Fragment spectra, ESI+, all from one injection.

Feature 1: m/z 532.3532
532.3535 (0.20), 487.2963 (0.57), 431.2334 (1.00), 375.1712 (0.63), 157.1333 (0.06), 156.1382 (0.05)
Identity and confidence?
Neutral losses: C2H7N to 487.2963. Fragments with one fitting formula: 157.1333 C8H17N2O+, 156.1382 C9H18NO+. No formula scored well. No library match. RT = 461 s

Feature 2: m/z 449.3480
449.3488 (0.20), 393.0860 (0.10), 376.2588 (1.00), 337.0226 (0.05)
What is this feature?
Tentative formulas, best first: C25H45N4O3+ (score 0.19, explains 54%). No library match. RT = 483 s

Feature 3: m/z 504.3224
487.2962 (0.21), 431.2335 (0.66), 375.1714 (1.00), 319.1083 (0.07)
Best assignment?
Tentative composition C29H47NO4P+. RT = 505 s.
Structure candidates for C29H43O4P [M+NH4]+, most likely first: CC(C)(C)c1cc2c(c(C(C)(C)C)c1)OP(=O)(O)Oc1c(cc(C(C)(C)C)cc1C(C)(C)C)C2 0.47 | other 0.53
Peak assignments: 319.1083 C17H20O4P+ | 375.1714 C21H28O4P+ | 431.2335 C25H36O4P+ (C4H11N lost) | 487.2962 C29H44O4P+ (NH3 lost)

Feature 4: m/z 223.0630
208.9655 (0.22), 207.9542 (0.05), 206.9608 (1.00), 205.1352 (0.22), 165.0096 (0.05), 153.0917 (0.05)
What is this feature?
Likely siloxane background ion. A better scan would help confirm this. RT = 490 s

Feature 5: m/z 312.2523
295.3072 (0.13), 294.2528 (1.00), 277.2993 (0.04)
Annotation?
Tentative composition C18H34NO3+. Another ion of the same compound would help confirm this. Some main peaks are unassigned, so the spectrum may be mixed. RT = 475 s

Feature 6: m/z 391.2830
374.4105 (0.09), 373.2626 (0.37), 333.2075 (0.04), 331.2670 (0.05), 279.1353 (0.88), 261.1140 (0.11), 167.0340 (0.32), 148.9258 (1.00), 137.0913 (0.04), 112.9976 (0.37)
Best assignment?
Tentative composition C24H39O4+. Some main peaks are unassigned, so the spectrum may be mixed. RT = 476 s

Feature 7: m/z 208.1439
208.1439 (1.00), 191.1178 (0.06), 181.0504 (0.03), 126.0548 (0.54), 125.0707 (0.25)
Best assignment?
Tentative composition C11H18N3O+. RT = 472 s

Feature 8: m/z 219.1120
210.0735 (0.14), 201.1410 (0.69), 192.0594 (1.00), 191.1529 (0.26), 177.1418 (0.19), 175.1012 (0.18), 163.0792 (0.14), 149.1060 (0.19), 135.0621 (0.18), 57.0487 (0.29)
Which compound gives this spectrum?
Tentative composition C12H15N2O2+. A better scan would help confirm this. RT = 487 s

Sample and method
Organism or sample type: Homo sapiens
Instrument: LTQ Orbitrap Velos
Study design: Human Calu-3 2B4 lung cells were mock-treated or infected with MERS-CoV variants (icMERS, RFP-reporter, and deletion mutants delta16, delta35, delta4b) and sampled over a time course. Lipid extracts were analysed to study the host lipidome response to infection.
Material: Calu-3 2B4 cells
Treatment: MERS-CoV expressing RFP infection
Method: lipidomics, positive mode
Time: 7 hours
Data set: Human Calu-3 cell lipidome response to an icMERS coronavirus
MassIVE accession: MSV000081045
